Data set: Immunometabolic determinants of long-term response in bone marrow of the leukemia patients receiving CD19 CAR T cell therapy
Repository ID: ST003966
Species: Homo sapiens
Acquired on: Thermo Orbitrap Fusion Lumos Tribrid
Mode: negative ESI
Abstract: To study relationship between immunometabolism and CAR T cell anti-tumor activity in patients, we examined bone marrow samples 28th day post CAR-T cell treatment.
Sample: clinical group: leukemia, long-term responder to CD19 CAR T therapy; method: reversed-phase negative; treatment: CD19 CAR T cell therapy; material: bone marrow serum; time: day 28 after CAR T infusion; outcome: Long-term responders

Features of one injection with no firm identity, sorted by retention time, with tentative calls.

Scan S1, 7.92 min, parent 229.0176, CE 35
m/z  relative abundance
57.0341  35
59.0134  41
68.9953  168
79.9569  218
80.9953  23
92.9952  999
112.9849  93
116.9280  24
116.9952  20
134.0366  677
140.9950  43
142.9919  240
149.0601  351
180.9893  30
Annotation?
C9H9O5S-; most likely C9H10O5S as [M-H]-. No structure assigned. Much of the strong signal is not assigned to this ion. The spectrum may be mixed.

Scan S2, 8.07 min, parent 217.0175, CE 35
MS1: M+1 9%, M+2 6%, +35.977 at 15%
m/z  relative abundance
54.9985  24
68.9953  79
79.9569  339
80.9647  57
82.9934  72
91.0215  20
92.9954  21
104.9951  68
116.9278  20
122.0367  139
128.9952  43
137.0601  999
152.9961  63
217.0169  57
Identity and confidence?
C8H9O5S-; most likely C8H10O5S as [M-H]-. No structure assigned.
Peak formulas, by exact mass: 80.9647 HO3S- | 122.0367 C7H6O2-• | 137.0601 C8H9O2- (SO3 lost) | 217.0169 precursor
Structure candidates for C8H10O5S [M-H]-, most likely first: 2-methoxy-4-methylphenol sulfate, COc1cc(C)ccc1OS(=O)(=O)O: 26% | none of these: 74%

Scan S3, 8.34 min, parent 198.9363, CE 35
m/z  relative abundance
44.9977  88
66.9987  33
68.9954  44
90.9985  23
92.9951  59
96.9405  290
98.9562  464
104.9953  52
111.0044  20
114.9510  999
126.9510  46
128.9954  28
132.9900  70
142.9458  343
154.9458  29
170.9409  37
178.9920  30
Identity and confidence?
Likely inorganic or metal-containing ion.

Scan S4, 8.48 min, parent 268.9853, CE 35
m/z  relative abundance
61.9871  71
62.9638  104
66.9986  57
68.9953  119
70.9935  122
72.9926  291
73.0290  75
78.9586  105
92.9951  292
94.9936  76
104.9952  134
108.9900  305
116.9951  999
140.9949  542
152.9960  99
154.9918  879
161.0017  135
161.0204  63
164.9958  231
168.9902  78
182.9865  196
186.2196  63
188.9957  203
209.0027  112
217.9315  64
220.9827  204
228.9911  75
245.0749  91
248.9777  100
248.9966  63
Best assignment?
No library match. No confident formula. The spectrum may be mixed.

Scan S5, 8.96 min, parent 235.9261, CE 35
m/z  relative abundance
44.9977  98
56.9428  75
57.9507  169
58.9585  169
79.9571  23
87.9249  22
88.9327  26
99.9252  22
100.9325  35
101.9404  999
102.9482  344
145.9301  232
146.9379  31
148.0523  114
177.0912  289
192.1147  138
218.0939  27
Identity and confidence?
Likely inorganic or metal-containing ion. The spectrum may be mixed.

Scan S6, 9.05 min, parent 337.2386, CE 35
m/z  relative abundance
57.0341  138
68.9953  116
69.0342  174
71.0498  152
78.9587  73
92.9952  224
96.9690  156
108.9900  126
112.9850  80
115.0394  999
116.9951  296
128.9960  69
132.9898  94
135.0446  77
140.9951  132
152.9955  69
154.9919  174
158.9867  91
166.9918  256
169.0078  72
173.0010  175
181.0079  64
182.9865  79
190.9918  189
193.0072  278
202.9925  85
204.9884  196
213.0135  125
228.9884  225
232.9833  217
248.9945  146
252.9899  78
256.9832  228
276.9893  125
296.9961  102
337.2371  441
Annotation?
Ion formula C20H33O4-; adduct and structure open. Much of the strong signal is not assigned to this ion. The spectrum may be mixed.

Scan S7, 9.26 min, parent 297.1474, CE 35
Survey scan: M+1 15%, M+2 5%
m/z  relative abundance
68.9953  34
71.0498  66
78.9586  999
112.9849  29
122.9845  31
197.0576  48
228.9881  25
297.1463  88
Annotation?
Likely Bis(2-butoxyethyl) hydrogen phosphate, CCCCOCCOP(=O)(O)OCCOCCCC or a close isomer (C12H27O6P, [M-H]-). Likely class: Organic phosphoric acids and derivatives.
Peak formulas, by exact mass: 71.0498 C4H7O- | 78.9586 O3P- | 197.0576 C6H14O5P- | 297.1463 precursor
Structure candidates for C12H27O6P [M-H]-, most likely first: Bis(2-butoxyethyl) hydrogen phosphate, CCCCOCCOP(=O)(O)OCCOCCCC: 43% | bis[2-[(2-methylpropan-2-yl)oxy]ethyl] hydrogen phosphate, CC(C)(C)OCCOP(=O)(O)OCCOC(C)(C)C: 6% | bis(2-butan-2-yloxyethyl) hydrogen phosphate, CCC(C)OCCOP(=O)(O)OCCOC(C)CC: 4% | none of these: 47%

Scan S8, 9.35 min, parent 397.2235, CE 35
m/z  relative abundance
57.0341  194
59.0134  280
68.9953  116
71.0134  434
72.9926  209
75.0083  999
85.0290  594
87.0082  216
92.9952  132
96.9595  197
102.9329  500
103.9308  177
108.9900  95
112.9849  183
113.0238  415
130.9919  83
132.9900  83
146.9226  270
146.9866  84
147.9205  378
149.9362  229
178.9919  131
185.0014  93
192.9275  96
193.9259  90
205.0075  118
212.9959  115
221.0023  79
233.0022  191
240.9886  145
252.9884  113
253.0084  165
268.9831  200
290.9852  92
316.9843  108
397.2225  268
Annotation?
C21H33O7-; most likely C21H34O7 as [M-H]-. No structure assigned. The spectrum may be mixed.

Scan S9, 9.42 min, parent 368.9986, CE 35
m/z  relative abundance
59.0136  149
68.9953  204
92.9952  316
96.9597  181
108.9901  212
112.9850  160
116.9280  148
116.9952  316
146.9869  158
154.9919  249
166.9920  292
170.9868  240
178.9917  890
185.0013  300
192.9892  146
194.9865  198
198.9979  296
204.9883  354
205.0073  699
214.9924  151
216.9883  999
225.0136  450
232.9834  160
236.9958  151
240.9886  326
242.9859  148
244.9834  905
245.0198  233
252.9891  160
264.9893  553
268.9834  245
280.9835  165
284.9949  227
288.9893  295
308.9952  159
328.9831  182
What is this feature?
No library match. No confident formula. The spectrum may be mixed.

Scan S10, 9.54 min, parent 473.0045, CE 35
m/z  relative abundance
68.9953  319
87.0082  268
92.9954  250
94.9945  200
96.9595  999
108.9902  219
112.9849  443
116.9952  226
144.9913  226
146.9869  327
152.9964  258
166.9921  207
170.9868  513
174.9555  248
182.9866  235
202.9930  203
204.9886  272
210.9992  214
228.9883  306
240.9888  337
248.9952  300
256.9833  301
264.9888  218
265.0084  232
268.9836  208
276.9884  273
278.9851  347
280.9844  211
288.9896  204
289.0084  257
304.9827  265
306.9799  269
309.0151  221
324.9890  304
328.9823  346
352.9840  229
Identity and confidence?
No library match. No confident formula. The spectrum may be mixed.

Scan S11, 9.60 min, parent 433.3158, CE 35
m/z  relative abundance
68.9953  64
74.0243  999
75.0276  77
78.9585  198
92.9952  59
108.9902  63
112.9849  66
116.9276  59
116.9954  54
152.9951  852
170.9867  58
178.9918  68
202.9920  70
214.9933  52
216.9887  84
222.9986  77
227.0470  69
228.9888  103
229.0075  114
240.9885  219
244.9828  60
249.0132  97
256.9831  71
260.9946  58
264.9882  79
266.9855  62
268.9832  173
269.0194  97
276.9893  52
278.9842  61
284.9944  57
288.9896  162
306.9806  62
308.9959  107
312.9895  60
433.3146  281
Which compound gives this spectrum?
Ion formula probably C26H42NO4-. The selected precursor is its M+1 isotope peak. The spectrum may be mixed.

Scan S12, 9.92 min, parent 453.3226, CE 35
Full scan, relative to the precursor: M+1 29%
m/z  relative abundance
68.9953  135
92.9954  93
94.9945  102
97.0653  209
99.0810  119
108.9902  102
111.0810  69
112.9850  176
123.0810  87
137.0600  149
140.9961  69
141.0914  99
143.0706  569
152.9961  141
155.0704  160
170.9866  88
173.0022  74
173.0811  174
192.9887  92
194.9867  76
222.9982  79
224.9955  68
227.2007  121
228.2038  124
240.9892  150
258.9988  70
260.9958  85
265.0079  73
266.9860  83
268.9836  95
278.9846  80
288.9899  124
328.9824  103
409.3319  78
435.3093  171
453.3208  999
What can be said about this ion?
C26H45O6-; most likely C26H46O6 as [M-H]-. No structure assigned.

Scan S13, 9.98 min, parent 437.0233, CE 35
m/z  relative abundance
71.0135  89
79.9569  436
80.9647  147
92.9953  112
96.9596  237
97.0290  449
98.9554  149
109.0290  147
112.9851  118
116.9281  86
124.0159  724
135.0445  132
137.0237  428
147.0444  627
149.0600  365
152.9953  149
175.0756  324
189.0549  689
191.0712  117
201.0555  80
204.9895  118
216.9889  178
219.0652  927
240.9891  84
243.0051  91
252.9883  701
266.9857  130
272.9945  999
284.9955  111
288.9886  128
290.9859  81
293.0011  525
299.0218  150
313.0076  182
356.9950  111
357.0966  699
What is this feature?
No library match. No confident formula. The spectrum may be mixed.

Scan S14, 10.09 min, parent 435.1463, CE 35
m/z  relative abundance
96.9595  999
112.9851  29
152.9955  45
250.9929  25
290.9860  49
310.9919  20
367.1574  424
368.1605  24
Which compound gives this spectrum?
Likely dehydroepiandrosterone sulfate, CC12CCC3C(CC=C4CC(OS(=O)(=O)O)CCC43C)C1CCC2=O or a close isomer (C19H28O5S, [M-H+HCOONa]-). This ion alone may not settle the call. The spectrum may be mixed.
Peak formulas, by exact mass: 96.9595 HO4S- | 367.1574 C19H27O5S- (CHNaO2 lost)

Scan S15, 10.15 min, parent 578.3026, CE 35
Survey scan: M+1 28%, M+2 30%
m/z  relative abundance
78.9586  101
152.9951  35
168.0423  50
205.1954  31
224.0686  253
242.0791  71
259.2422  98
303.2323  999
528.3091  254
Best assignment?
A weak lead: LPC 20:4, C28H50NO7P, [M+Cl]-.
Peak formulas, by exact mass: 259.2422 C19H31-

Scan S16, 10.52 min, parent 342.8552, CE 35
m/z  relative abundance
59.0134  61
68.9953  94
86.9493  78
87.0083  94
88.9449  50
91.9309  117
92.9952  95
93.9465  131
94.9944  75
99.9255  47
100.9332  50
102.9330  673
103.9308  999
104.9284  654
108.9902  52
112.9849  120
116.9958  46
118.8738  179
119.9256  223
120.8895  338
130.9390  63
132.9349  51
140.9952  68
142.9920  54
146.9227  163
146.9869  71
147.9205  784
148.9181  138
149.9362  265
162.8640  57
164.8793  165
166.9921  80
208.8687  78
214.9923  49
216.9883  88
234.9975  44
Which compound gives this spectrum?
Likely inorganic or metal-containing ion. The spectrum may be mixed.
